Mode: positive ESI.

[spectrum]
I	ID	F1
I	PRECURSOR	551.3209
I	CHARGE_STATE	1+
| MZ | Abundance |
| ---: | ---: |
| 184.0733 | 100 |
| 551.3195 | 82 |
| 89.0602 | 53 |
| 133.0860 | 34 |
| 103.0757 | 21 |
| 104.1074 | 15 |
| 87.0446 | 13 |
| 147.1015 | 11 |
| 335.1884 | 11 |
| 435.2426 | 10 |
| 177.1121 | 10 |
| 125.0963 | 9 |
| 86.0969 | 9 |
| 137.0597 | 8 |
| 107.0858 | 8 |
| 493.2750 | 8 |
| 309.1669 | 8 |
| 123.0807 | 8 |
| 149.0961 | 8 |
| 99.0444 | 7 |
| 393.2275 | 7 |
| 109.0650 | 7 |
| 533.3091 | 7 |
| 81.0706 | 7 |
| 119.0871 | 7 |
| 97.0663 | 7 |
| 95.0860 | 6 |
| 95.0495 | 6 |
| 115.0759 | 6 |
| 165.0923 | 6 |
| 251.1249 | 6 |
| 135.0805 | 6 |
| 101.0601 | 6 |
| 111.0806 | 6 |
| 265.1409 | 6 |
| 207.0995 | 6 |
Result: Small ions: 149.0961 C10H13O+, 147.1015 C7H15O3+, 135.0805 C9H11O+, 123.0807 C8H11O+, 115.0759 C6H11O2+, 111.0806 C7H11O+, 109.0650 C7H9O+, 107.0858 C8H11+, 104.1074 C5H14NO+, 103.0757 C5H11O2+, 101.0601 C5H9O2+, 99.0444 C5H7O2+, 95.0860 C7H11+, 95.0495 C6H7O+, 89.0602 C4H9O2+, 87.0446 C4H7O2+, 86.0969 C5H12N+, 81.0706 C6H9+. Often a marker: 104.1074 (choline), 89.0602 (polyethylene glycol unit); isomers are possible. tR 3.9 min.

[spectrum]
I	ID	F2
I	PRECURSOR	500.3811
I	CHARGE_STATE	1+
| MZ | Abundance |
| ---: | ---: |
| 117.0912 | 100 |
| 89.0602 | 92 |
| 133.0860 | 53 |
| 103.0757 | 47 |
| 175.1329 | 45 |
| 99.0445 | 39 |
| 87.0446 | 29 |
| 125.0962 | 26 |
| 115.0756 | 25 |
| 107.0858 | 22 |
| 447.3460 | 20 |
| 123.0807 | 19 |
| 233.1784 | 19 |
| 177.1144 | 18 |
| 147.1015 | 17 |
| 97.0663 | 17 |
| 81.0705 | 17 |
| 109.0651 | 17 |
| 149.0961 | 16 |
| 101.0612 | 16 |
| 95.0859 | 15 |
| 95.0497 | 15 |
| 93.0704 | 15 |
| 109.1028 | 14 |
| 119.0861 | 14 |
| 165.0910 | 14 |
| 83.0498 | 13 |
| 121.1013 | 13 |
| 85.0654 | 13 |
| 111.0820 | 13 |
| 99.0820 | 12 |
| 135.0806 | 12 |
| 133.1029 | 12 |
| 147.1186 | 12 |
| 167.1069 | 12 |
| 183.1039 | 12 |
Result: Likely formula C24H50O9 ([M+NH4]+, ion C24H54NO9+). Confidence 0.80. tR 4.0 min.
Peak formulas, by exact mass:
233.1784 C15H23NO+•
183.1039 C13H13N+•
177.1144 C11H15NO+•
175.1329 C9H19O3+
167.1069 C10H15O2+
165.0910 C10H13O2+
149.0961 C10H13O+
147.1015 C7H15O3+
135.0806 C9H11O+
123.0807 C8H11O+
121.1013 C9H13+
119.0861 C9H11+
117.0912 C6H13O2+
115.0756 C6H11O2+
109.0651 C7H9O+
107.0858 C8H11+
103.0757 C5H11O2+
99.0445 C5H7O2+
95.0859 C7H11+
95.0497 C6H7O+
93.0704 C7H9+
89.0602 C4H9O2+
87.0446 C4H7O2+
85.0654 C5H9O+
83.0498 C5H7O+
81.0705 C6H9+
Structure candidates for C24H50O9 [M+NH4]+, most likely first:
PPG (8), CC(O)COC(C)COC(C)COC(C)COC(C)COC(C)COC(C)COC(C)CO: 0.10
none of these: 0.90

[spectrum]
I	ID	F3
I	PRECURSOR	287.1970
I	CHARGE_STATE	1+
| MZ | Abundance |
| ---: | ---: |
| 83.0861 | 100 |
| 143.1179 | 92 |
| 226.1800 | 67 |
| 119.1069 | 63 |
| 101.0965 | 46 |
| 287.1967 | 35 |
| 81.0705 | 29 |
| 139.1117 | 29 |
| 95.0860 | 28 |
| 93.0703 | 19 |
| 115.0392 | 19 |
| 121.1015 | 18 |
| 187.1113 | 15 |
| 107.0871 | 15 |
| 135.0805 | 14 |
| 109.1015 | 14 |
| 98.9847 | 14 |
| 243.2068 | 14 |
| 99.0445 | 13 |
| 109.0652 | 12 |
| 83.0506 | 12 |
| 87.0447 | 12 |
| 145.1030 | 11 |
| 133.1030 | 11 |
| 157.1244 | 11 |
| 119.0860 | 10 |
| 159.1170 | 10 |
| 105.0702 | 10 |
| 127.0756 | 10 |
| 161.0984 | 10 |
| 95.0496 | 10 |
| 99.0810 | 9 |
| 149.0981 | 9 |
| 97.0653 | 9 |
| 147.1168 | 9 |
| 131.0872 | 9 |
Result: Best ion formula, uncertain: C14H27N2O4+. A better scan would help confirm this. Confidence 0.76. tR 3.8 min.
Peak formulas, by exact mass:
287.1967 precursor
243.2068 C13H27N2O2+ loss of CO2
226.1800 C13H24NO2+ loss of CH3NO2
187.1113 C13H15O+
159.1170 C12H15+
147.1168 C11H15+
143.1179 C7H15N2O+
139.1117 C9H15O+
135.0805 C9H11O+
127.0756 C7H11O2+
121.1015 C9H13+
119.1069 C6H15O2+
119.0860 C9H11+
115.0392 C5H7O3+
109.1015 C8H13+
109.0652 C7H9O+
105.0702 C8H9+
101.0965 C6H13O+
99.0810 C6H11O+
99.0445 C5H7O2+
97.0653 C6H9O+
95.0860 C7H11+
95.0496 C6H7O+
93.0703 C7H9+
87.0447 C4H7O2+
83.0861 C6H11+
81.0705 C6H9+

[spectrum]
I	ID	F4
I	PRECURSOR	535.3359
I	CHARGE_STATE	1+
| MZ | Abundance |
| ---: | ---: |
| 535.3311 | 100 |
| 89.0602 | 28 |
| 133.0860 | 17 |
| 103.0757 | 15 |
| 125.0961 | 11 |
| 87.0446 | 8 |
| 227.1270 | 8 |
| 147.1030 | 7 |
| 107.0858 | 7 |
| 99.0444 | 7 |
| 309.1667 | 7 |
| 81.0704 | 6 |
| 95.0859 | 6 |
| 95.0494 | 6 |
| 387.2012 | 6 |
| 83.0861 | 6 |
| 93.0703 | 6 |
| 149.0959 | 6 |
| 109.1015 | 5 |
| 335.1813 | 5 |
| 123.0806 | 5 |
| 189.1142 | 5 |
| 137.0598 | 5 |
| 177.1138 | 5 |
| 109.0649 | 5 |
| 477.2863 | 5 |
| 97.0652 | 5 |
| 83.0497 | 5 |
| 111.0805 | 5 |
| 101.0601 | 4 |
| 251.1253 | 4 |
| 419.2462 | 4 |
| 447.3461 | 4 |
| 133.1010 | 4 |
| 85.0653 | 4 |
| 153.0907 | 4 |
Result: Tentative formulas, best first: C29H47N2O7+ (score 0.52, explains 86%). Top candidate: [M+H]+ of C29H46N2O7. If C29H47N2O7+: peaks explained: 477.2863 C27H41O7+, 447.3461 C28H47O4+, 335.1813 C14H27N2O7+, 309.1667 C12H25N2O7+, 153.0907 C9H13O2+, 149.0959 C10H13O+, 137.0598 C8H9O2+, 123.0806 C8H11O+, 111.0805 C7H11O+, 109.1015 C8H13+, 109.0649 C7H9O+, 107.0858 C8H11+, 103.0757 C5H11O2+, 101.0601 C5H9O2+, 99.0444 C5H7O2+, 97.0652 C6H9O+, 95.0859 C7H11+, 95.0494 C6H7O+, 93.0703 C7H9+, 87.0446 C4H7O2+, 85.0653 C5H9O+, 83.0861 C6H11+, 83.0497 C5H7O+, 81.0704 C6H9+. tR 4.0 min.

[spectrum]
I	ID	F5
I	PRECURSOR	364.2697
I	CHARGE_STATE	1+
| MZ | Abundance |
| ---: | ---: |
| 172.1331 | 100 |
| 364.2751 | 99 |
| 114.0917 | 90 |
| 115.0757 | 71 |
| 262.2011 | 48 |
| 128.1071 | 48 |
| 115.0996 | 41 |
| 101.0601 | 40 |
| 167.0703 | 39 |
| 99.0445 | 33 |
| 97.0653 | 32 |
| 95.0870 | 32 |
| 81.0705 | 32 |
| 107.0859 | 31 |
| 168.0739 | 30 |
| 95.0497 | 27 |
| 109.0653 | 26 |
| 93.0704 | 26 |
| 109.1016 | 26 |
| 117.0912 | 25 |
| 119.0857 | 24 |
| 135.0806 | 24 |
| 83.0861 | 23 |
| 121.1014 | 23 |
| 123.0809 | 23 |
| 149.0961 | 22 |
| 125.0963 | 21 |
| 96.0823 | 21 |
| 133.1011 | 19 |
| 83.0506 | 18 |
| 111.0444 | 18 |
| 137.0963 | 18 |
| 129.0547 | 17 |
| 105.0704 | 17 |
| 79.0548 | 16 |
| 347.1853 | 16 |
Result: Tentative formulas, best first: C18H38NO6+ (score 0.54, explains 91%). If C18H38NO6+: main product ions: 262.2011 C13H28NO4+, 172.1331 C9H18NO2+, 167.0703 C9H11O3+, 149.0961 C10H13O+, 137.0963 C9H13O+, 135.0806 C9H11O+, 129.0547 C6H9O3+, 123.0809 C8H11O+, 121.1014 C9H13+, 119.0857 C9H11+, 117.0912 C6H13O2+, 115.0757 C6H11O2+, 111.0444 C6H7O2+, 109.1016 C8H13+, 109.0653 C7H9O+, 107.0859 C8H11+, 105.0704 C8H9+, 101.0601 C5H9O2+, 99.0445 C5H7O2+, 97.0653 C6H9O+, 95.0497 C6H7O+, 93.0704 C7H9+, 83.0861 C6H11+, 81.0705 C6H9+, 79.0548 C6H7+. tR 3.8 min.

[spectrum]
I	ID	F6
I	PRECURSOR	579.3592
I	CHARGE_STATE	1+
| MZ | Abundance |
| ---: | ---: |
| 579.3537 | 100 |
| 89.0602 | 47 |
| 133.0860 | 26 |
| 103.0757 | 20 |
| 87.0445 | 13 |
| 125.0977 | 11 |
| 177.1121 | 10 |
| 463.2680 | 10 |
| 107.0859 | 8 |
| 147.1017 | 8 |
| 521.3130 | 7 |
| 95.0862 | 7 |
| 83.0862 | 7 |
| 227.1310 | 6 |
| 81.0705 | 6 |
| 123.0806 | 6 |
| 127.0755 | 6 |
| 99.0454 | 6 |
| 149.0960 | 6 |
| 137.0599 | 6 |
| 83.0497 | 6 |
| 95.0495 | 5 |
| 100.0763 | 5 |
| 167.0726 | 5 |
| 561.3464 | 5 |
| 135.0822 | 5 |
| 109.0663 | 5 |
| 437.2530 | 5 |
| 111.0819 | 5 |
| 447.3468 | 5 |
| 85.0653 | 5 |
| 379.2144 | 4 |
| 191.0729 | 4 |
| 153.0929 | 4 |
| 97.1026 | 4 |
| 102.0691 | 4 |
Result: Tentative formulas, best first: C26H51N4O10+ (score 0.10, explains 87%). Small ions: 149.0960 C10H13O+, 147.1017 C7H15O3+, 127.0755 C7H11O2+, 123.0806 C8H11O+, 107.0859 C8H11+, 103.0757 C5H11O2+, 100.0763 C5H10NO+, 95.0862 C7H11+, 95.0495 C6H7O+, 89.0602 C4H9O2+, 87.0445 C4H7O2+, 85.0653 C5H9O+, 83.0862 C6H11+, 83.0497 C5H7O+, 81.0705 C6H9+. Often a marker: 89.0602 (polyethylene glycol unit); isomers are possible. tR 3.9 min.

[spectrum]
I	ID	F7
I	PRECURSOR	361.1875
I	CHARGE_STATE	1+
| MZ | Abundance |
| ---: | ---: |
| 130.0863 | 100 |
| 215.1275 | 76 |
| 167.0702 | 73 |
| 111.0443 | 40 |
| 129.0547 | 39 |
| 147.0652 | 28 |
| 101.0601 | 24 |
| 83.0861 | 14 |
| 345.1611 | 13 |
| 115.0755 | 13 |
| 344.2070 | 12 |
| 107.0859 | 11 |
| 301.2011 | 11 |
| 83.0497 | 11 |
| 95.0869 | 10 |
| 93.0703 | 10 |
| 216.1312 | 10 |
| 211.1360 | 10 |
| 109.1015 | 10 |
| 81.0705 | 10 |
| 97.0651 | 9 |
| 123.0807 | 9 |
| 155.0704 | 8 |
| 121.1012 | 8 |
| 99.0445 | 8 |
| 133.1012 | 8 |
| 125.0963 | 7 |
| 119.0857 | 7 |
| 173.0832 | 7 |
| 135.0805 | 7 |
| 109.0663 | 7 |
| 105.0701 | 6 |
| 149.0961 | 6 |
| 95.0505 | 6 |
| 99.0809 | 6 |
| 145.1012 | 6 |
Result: Tentative formulas, best first: C18H25N4O4+ (score 0.10, explains 82%). Small ions: 155.0704 C8H11O3+, 149.0961 C10H13O+, 145.1012 C11H13+, 135.0805 C9H11O+, 130.0863 C6H12NO2+, 129.0547 C6H9O3+, 123.0807 C8H11O+, 121.1012 C9H13+, 119.0857 C9H11+, 115.0755 C6H11O2+, 111.0443 C6H7O2+, 109.1015 C8H13+, 107.0859 C8H11+, 105.0701 C8H9+, 101.0601 C5H9O2+, 99.0809 C6H11O+, 99.0445 C5H7O2+, 97.0651 C6H9O+, 93.0703 C7H9+, 83.0861 C6H11+, 83.0497 C5H7O+, 81.0705 C6H9+. tR 3.8 min.

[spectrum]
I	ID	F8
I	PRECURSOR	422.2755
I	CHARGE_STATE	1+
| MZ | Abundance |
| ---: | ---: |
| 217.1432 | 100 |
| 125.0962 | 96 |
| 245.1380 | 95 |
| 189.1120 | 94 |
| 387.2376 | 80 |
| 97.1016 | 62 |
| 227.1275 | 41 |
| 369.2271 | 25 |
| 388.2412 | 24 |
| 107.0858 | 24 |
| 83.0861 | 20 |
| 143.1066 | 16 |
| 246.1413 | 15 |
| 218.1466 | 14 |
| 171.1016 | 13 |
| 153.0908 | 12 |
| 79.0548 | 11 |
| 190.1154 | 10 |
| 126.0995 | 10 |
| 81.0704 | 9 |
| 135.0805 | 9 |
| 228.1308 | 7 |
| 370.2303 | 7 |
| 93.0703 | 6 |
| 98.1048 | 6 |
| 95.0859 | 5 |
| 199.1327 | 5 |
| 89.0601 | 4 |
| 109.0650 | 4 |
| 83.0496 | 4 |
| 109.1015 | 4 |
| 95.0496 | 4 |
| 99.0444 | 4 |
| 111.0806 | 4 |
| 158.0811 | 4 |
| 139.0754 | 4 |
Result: Best ion formula, uncertain: C20H40NO8+. tR 3.8 min.
Peak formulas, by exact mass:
387.2376 C20H35O7+ loss of H2O + NH3
369.2271 C20H33O6+ loss of 2 H2O + NH3
245.1380 C12H21O5+
227.1275 C12H19O4+
217.1432 C11H21O4+
199.1327 C11H19O3+
189.1120 C9H17O4+
171.1016 C9H15O3+
153.0908 C9H13O2+
143.1066 C8H15O2+
135.0805 C9H11O+
111.0806 C7H11O+
109.1015 C8H13+
109.0650 C7H9O+
107.0858 C8H11+
99.0444 C5H7O2+
97.1016 C7H13+
95.0859 C7H11+
95.0496 C6H7O+
93.0703 C7H9+
89.0601 C4H9O2+
83.0861 C6H11+
83.0496 C5H7O+
81.0704 C6H9+
79.0548 C6H7+

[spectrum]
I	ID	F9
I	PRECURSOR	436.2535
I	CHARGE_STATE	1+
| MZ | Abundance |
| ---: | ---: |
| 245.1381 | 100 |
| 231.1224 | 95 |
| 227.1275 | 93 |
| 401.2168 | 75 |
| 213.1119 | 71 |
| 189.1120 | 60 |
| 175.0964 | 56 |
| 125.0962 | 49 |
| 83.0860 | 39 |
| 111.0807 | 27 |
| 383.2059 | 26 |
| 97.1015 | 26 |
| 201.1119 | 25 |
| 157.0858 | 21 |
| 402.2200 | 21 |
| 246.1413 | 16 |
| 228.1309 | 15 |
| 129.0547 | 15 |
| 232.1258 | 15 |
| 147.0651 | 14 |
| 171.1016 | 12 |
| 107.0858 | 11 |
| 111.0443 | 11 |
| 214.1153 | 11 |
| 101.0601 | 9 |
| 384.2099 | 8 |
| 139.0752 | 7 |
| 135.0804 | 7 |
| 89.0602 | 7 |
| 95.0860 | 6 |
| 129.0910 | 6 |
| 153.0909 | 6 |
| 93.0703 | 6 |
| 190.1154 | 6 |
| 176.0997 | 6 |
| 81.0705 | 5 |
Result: Best ion formula, uncertain: C20H38NO9+. tR 3.8 min.
Peak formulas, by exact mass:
401.2168 C20H33O8+ loss of H2O + NH3
383.2059 C20H31O7+ loss of 2 H2O + NH3
245.1381 C12H21O5+
231.1224 C11H19O5+
227.1275 C12H19O4+
213.1119 C11H17O4+
201.1119 C10H17O4+
189.1120 C9H17O4+
175.0964 C8H15O4+
171.1016 C9H15O3+
157.0858 C8H13O3+
153.0909 C9H13O2+
147.0651 C6H11O4+
139.0752 C8H11O2+
135.0804 C9H11O+
129.0910 C7H13O2+
129.0547 C6H9O3+
111.0807 C7H11O+
111.0443 C6H7O2+
107.0858 C8H11+
101.0601 C5H9O2+
97.1015 C7H13+
95.0860 C7H11+
93.0703 C7H9+
89.0602 C4H9O2+
83.0860 C6H11+
81.0705 C6H9+

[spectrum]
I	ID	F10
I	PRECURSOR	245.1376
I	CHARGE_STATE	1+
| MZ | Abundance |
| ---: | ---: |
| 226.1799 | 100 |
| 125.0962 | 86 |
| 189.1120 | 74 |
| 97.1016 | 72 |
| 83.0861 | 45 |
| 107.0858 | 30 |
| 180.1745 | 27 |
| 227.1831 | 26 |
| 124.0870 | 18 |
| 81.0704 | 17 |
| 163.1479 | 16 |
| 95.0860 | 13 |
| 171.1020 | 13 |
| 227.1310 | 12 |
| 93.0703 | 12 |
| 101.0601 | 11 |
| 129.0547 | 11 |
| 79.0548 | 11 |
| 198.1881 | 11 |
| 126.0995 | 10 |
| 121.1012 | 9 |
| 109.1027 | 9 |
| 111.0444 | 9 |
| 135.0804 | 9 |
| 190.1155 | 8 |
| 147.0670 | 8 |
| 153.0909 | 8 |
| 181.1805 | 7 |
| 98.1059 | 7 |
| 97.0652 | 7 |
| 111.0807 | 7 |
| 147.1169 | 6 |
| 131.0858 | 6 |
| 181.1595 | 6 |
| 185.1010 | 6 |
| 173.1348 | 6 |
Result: Neutral losses: C6H10O5 to 83.0861. Small ions: 171.1020 C9H15O3+, 147.1169 C11H15+, 131.0858 C10H11+, 129.0547 C6H9O3+, 124.0870 C6H10N3+, 121.1012 C9H13+, 111.0807 C7H11O+, 111.0444 C6H7O2+, 107.0858 C8H11+, 101.0601 C5H9O2+, 97.1016 C7H13+, 97.0652 C6H9O+, 95.0860 C7H11+, 93.0703 C7H9+, 83.0861 C6H11+, 81.0704 C6H9+, 79.0548 C6H7+. tR 3.8 min.

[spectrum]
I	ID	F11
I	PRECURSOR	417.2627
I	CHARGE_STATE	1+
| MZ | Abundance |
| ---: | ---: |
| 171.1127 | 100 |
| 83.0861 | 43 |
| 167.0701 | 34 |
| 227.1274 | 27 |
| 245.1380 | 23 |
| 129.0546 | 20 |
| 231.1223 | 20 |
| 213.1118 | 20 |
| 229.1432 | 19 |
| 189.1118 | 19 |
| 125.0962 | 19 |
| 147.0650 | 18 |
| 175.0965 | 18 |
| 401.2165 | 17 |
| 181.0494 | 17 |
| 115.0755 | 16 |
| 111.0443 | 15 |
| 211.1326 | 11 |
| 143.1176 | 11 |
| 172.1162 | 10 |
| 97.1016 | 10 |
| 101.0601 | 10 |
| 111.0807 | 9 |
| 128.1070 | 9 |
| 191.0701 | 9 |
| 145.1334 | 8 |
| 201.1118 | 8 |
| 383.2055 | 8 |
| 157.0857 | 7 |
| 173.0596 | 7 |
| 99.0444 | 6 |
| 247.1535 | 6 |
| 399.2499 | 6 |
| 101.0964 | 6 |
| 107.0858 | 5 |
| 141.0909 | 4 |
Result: Best ion formula, uncertain: C23H38NaO5+. This ion alone may not settle the call. Confidence 0.58. tR 3.7 min.
Peak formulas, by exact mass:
399.2499 C23H36NaO4+ loss of H2O
247.1535 C12H23O5+
245.1380 C12H21O5+
231.1223 C11H19O5+
229.1432 C12H21O4+
227.1274 C12H19O4+
213.1118 C11H17O4+
211.1326 C12H19O3+
201.1118 C10H17O4+
191.0701 C11H11O3+
189.1118 C9H17O4+
181.0494 C9H9O4+
175.0965 C8H15O4+
173.0596 C11H9O2+
167.0701 C9H11O3+
157.0857 C8H13O3+
147.0650 C6H11O4+
129.0546 C6H9O3+
115.0755 C6H11O2+
111.0807 C7H11O+
111.0443 C6H7O2+
107.0858 C8H11+
101.0964 C6H13O+
101.0601 C5H9O2+
99.0444 C5H7O2+
97.1016 C7H13+
83.0861 C6H11+

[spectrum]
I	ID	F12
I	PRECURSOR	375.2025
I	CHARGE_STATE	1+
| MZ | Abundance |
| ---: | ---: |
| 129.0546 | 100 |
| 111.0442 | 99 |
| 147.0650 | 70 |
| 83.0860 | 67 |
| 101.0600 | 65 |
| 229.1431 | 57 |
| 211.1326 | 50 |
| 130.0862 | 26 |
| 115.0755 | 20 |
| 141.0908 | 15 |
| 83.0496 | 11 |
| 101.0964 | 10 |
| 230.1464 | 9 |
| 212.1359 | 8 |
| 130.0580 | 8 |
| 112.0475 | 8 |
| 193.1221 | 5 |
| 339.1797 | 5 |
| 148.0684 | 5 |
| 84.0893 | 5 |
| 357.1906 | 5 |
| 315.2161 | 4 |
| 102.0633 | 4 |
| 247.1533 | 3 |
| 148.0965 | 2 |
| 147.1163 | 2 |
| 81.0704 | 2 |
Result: Likely formula C18H30O8 ([M+H]+, ion C18H31O8+). Confidence 0.82. tR 3.9 min.
Peak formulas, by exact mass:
357.1906 C18H29O7+ loss of H2O
339.1797 C18H27O6+ loss of 2 H2O
229.1431 C12H21O4+
211.1326 C12H19O3+
193.1221 C12H17O2+
147.0650 C6H11O4+
141.0908 C8H13O2+
129.0546 C6H9O3+
115.0755 C6H11O2+
111.0442 C6H7O2+
101.0964 C6H13O+
101.0600 C5H9O2+
83.0860 C6H11+
83.0496 C5H7O+
Structure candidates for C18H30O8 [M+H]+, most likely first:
6-[6-(5-carboxypentanoyloxy)hexoxy]-6-oxohexanoic acid, O=C(O)CCCCC(=O)OCCCCCCOC(=O)CCCCC(=O)O: 0.10
none of these: 0.90

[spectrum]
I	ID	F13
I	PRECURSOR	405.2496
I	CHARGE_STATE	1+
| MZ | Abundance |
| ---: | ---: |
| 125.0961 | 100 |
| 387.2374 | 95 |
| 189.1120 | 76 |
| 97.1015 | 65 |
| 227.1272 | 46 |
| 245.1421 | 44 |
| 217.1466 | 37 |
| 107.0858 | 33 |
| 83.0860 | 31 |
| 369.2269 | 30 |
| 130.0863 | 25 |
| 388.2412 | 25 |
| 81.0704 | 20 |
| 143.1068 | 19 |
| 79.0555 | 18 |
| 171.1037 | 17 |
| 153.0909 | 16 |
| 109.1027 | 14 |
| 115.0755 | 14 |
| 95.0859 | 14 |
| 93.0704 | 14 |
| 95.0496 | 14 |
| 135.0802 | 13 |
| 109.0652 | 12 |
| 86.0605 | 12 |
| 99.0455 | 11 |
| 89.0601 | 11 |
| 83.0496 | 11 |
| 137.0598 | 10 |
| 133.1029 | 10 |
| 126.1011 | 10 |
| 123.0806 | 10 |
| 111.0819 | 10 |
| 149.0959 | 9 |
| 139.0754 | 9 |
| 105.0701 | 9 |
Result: Best ion formula, uncertain: C20H37O8+. tR 3.9 min.
Peak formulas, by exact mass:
387.2374 C20H35O7+ loss of H2O
369.2269 C20H33O6+ loss of 2 H2O
227.1272 C12H19O4+
189.1120 C9H17O4+
153.0909 C9H13O2+
149.0959 C10H13O+
143.1068 C8H15O2+
139.0754 C8H11O2+
137.0598 C8H9O2+
135.0802 C9H11O+
123.0806 C8H11O+
115.0755 C6H11O2+
109.0652 C7H9O+
107.0858 C8H11+
105.0701 C8H9+
97.1015 C7H13+
95.0859 C7H11+
95.0496 C6H7O+
93.0704 C7H9+
89.0601 C4H9O2+
83.0860 C6H11+
83.0496 C5H7O+
81.0704 C6H9+

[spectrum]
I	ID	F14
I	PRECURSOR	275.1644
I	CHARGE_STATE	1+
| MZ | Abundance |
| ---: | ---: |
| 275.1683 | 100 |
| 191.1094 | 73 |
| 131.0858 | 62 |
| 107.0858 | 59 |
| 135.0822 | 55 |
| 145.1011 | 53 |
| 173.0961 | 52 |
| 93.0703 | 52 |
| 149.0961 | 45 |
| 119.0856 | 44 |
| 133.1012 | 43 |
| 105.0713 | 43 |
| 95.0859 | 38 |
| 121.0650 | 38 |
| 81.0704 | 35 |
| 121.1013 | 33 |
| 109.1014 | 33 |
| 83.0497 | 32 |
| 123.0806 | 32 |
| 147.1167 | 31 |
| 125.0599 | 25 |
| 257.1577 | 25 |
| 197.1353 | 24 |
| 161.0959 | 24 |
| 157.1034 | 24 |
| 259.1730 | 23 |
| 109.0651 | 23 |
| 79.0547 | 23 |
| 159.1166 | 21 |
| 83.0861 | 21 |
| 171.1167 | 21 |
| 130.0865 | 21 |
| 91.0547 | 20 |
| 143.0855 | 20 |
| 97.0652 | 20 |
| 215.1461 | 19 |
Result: Small ions: 171.1167 C13H15+, 159.1166 C12H15+, 149.0961 C10H13O+, 147.1167 C11H15+, 145.1011 C11H13+, 143.0855 C11H11+, 131.0858 C10H11+, 125.0599 C7H9O2+, 123.0806 C8H11O+, 121.1013 C9H13+, 121.0650 C8H9O+, 119.0856 C9H11+, 109.1014 C8H13+, 109.0651 C7H9O+, 107.0858 C8H11+, 97.0652 C6H9O+, 95.0859 C7H11+, 93.0703 C7H9+, 91.0547 C7H7+, 83.0861 C6H11+, 83.0497 C5H7O+, 81.0704 C6H9+, 79.0547 C6H7+. Often a marker: 91.0547 (benzyl or tropylium); isomers are possible. tR 3.9 min.

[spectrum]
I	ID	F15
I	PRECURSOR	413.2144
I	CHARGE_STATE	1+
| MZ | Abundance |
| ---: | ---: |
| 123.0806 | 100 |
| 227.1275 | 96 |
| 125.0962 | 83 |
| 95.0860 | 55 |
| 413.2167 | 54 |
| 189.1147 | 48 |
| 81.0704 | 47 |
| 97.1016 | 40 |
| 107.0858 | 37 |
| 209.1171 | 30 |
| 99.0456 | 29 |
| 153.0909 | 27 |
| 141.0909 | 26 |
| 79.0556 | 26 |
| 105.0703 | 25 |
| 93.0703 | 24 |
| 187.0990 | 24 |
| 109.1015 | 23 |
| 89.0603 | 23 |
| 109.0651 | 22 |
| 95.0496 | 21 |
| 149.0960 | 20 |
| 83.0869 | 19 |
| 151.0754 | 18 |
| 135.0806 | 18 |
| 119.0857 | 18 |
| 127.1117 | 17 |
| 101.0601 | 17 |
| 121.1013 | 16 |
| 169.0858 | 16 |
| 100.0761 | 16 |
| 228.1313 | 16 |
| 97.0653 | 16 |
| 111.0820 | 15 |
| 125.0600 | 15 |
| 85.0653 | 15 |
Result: Small ions: 149.0960 C10H13O+, 141.0909 C8H13O2+, 135.0806 C9H11O+, 127.1117 C8H15O+, 125.0600 C7H9O2+, 123.0806 C8H11O+, 121.1013 C9H13+, 119.0857 C9H11+, 109.1015 C8H13+, 109.0651 C7H9O+, 107.0858 C8H11+, 105.0703 C8H9+, 101.0601 C5H9O2+, 100.0761 C5H10NO+, 97.1016 C7H13+, 97.0653 C6H9O+, 95.0860 C7H11+, 95.0496 C6H7O+, 93.0703 C7H9+, 89.0603 C4H9O2+, 85.0653 C5H9O+, 81.0704 C6H9+. Often a marker: 89.0603 (polyethylene glycol unit); isomers are possible. tR 3.8 min.

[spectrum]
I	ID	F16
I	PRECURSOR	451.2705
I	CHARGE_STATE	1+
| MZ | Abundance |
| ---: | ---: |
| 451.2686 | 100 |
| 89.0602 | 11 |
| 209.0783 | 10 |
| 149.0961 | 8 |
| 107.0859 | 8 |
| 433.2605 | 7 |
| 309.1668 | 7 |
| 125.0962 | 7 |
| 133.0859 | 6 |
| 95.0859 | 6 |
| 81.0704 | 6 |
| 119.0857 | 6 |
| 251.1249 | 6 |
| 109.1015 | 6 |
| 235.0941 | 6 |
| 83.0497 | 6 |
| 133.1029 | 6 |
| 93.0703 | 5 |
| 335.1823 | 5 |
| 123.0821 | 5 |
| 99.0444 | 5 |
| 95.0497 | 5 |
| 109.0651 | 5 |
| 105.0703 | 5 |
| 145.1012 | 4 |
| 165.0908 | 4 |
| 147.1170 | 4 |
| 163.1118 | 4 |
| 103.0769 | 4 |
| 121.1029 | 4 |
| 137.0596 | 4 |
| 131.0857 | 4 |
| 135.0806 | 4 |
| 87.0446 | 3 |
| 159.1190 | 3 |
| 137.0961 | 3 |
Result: Neutral losses: H2O to 433.2605. Small ions: 163.1118 C11H15O+, 149.0961 C10H13O+, 147.1170 C11H15+, 145.1012 C11H13+, 137.0961 C9H13O+, 135.0806 C9H11O+, 131.0857 C10H11+, 119.0857 C9H11+, 109.1015 C8H13+, 109.0651 C7H9O+, 107.0859 C8H11+, 105.0703 C8H9+, 99.0444 C5H7O2+, 95.0859 C7H11+, 95.0497 C6H7O+, 93.0703 C7H9+, 89.0602 C4H9O2+, 87.0446 C4H7O2+, 83.0497 C5H7O+, 81.0704 C6H9+. Often a marker: 89.0602 (polyethylene glycol unit); isomers are possible. tR 3.8 min.

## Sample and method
Listed for the study as a whole: Homo sapiens, environmental samples
MS platform: Orbitrap (Q-Exactive)
Study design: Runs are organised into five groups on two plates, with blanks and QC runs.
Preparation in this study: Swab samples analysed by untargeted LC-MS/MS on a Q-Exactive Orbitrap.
Material: swab
Repository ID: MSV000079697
